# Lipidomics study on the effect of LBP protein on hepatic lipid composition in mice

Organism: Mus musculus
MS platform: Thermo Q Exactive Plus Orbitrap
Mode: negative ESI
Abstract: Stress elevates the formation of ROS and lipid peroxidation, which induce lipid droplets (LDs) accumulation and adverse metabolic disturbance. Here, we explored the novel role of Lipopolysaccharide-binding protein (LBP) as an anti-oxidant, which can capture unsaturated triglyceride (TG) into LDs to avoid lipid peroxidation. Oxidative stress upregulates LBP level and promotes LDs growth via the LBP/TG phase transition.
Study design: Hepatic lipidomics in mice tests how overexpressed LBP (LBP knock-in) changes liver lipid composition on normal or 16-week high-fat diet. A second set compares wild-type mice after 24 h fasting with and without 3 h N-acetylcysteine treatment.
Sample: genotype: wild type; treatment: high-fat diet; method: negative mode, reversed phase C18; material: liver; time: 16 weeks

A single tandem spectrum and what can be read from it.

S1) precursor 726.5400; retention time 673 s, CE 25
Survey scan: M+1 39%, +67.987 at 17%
281.2466 ... 1000 = C18H33O2- / 462.2958 ... 95 = C23H45NO6P- / 726.5405 ... 213 = precursor
Assignment: Ion C41H77NO7P-, likely [M-H]- of C41H78NO7P; structure open. Class: Glycerophospholipids. Estimated probability 0.74.
